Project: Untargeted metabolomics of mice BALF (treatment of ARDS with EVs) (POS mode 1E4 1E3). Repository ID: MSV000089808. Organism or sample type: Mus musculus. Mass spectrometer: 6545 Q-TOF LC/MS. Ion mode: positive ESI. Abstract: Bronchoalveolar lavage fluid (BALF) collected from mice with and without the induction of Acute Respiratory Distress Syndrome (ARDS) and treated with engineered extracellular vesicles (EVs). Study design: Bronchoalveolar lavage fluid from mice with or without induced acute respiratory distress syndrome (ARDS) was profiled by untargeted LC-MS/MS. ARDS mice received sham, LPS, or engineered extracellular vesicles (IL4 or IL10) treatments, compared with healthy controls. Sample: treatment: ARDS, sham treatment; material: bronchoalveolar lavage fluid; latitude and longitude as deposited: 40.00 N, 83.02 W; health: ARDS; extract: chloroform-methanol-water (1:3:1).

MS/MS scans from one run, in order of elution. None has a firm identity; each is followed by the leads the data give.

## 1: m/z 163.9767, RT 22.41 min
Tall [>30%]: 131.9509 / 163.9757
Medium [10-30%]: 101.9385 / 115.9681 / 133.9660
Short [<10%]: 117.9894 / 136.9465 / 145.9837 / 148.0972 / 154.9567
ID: Likely inorganic or metal-containing ion. A better scan would help confirm this. Confidence 0.78.

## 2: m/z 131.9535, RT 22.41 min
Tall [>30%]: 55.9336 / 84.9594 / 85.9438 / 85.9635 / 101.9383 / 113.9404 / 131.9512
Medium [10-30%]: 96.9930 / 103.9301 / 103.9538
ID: Likely inorganic or metal-containing ion. Confidence 0.80.

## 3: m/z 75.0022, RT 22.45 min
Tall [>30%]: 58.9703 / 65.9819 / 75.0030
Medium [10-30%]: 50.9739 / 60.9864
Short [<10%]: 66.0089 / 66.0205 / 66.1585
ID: Likely inorganic or metal-containing ion. Confidence 0.80.

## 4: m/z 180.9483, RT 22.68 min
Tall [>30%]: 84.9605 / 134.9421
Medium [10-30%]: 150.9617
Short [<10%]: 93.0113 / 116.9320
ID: Likely inorganic or metal-containing ion. Confidence 0.80.

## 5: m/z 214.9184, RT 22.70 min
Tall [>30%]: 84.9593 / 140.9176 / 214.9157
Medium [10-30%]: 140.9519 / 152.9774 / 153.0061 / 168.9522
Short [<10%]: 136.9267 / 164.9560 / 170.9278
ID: Likely inorganic or metal-containing ion. Confidence 0.80.

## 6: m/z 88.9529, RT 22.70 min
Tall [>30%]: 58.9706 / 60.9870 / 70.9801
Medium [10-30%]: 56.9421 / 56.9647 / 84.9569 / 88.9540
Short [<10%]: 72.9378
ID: Likely inorganic or metal-containing ion. Confidence 0.80.

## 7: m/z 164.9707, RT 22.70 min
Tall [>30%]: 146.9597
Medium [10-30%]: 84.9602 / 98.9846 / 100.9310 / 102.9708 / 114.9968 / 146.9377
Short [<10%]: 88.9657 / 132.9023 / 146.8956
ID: Likely inorganic or metal-containing ion. Confidence 0.80.

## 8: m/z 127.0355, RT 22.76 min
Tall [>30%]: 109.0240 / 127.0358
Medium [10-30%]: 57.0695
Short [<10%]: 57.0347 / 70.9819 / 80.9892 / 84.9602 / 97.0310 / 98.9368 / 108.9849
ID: Reads as magnesium adduct ion (MgC3H7N2O2+). A better scan would help confirm this. Confidence 0.67.

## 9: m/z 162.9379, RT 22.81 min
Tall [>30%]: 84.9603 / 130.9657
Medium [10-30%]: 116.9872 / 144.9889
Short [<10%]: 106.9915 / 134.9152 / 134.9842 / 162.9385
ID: Likely inorganic or metal-containing ion. Confidence 0.80.

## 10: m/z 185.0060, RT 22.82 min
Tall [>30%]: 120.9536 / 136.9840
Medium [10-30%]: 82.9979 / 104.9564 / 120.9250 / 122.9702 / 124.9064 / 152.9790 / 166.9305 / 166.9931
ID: Likely inorganic or metal-containing ion. Confidence 0.80.

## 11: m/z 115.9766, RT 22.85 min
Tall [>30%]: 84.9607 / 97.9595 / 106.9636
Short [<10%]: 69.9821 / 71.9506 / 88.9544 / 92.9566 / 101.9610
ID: Likely inorganic or metal-containing ion. Confidence 0.80.

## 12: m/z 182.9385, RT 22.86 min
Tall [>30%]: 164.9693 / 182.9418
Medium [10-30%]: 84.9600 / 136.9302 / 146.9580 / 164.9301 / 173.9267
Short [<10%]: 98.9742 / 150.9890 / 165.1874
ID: Likely inorganic or metal-containing ion. Confidence 0.80.

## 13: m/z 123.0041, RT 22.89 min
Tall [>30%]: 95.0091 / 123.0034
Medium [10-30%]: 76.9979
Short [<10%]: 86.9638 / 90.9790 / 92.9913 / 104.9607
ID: Likely inorganic or metal-containing ion. A better scan would help confirm this. Confidence 0.70.

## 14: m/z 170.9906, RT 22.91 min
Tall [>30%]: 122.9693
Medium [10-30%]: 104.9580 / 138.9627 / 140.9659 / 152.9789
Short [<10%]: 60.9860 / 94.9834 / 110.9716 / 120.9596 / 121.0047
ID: Likely inorganic or metal-containing ion. Confidence 0.80.

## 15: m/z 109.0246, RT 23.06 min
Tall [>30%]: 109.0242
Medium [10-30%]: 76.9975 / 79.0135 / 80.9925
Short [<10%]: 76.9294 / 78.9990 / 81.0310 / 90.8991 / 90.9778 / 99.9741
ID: Precursor loses C2H4 to 80.9925, CH2O to 79.0135, CH4O to 76.9975.

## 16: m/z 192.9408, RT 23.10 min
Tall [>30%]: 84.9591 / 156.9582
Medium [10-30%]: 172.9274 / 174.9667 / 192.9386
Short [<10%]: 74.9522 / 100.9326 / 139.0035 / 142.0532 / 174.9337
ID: Likely inorganic or metal-containing ion. Confidence 0.80.

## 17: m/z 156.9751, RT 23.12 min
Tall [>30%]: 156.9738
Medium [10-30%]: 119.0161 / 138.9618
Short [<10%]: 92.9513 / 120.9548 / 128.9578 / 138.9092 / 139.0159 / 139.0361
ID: Likely inorganic or metal-containing ion. A better scan would help confirm this. Confidence 0.66.

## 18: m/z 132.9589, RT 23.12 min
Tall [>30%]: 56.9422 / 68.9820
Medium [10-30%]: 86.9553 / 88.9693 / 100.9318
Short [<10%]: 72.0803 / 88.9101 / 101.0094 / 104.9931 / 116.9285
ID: Likely inorganic or metal-containing ion. Confidence 0.80.

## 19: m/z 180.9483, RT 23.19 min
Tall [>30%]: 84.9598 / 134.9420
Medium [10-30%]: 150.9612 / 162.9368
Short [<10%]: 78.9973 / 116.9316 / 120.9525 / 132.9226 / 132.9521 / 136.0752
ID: Likely inorganic or metal-containing ion. Confidence 0.80.

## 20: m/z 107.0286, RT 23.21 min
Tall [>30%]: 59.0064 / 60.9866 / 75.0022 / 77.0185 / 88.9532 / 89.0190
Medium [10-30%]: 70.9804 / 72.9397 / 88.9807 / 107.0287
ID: Precursor loses H2O to 89.0190, CH2O to 77.0185, CH4O to 75.0022, C2H6O to 60.9866.

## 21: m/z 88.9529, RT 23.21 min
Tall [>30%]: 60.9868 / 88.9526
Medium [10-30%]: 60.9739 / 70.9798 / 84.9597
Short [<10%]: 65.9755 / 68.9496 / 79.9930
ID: Likely inorganic or metal-containing ion. Confidence 0.80.

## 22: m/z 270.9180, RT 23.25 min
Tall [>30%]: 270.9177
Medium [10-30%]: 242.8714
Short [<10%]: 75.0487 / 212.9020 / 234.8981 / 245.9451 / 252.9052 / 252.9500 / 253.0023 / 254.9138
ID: Likely inorganic or metal-containing ion. A better scan would help confirm this. Confidence 0.78.

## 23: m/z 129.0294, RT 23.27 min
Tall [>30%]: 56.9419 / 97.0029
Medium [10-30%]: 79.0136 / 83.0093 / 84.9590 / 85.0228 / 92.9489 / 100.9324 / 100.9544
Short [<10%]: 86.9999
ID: Likely inorganic or metal-containing ion. A better scan would help confirm this. Confidence 0.76.

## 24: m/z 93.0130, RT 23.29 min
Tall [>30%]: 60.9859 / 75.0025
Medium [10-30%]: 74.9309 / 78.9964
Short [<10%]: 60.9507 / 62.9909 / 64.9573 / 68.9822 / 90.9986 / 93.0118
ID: Likely formula CH4N2OS ([M+H]+, ion CH5N2OS+). Confidence 0.83.
Chance of each structure for CH4N2OS [M+H]+: hydroxythiourea, NC(=S)NO (11%); diazenyl-methyl-oxidosulfanium, C[S+]([O-])N=N (7%); hydroxy (1E)-N-aminomethanimidothioate, NN=CSO (4%); hydroxy carbamimidothioate, N=C(N)SO (3%); methoxysulfanyldiazene, COSN=N (3%); none of these (72%)

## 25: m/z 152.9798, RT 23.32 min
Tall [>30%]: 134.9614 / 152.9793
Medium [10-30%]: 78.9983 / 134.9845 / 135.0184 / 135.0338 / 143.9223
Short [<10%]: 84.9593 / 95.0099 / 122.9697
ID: Likely inorganic or metal-containing ion. A better scan would help confirm this. Confidence 0.75.

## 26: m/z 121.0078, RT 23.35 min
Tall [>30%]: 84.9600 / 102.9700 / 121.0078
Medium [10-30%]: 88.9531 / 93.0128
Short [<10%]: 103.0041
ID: Likely inorganic or metal-containing ion. Confidence 0.80.

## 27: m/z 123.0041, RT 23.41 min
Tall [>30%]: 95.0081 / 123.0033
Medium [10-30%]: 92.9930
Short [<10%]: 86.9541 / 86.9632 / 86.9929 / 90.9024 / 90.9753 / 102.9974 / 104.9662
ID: Precursor loses CO to 95.0081, CH2O to 92.9930.

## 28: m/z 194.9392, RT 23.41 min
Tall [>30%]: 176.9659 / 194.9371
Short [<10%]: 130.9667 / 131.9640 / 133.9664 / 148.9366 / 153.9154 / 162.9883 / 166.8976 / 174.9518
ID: Likely inorganic or metal-containing ion. A better scan would help confirm this. Confidence 0.73.

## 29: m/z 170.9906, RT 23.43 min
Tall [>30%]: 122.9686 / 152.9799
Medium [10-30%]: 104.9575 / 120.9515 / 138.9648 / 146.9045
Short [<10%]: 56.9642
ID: Likely inorganic or metal-containing ion. Confidence 0.80.

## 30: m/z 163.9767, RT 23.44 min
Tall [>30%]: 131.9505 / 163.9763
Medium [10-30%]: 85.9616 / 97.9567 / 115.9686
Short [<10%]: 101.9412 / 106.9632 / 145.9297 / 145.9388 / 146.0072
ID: Likely inorganic or metal-containing ion. Confidence 0.80.

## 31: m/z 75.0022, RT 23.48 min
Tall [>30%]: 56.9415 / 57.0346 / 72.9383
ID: Likely inorganic or metal-containing ion. A better scan would help confirm this. Confidence 0.78.

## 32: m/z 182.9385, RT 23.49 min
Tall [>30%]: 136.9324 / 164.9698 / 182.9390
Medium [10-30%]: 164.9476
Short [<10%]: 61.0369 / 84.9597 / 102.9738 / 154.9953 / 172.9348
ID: Likely inorganic or metal-containing ion. Confidence 0.80.

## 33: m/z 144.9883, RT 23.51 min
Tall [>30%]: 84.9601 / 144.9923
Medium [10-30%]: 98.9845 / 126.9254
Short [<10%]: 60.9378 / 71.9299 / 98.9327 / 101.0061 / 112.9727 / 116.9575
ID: Likely inorganic or metal-containing ion. Confidence 0.80.

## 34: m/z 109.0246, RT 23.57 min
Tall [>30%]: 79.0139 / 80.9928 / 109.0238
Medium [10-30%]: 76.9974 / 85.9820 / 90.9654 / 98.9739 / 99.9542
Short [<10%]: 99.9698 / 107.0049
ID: Precursor loses C2H4 to 80.9928, CH2O to 79.0139, CH4O to 76.9974.
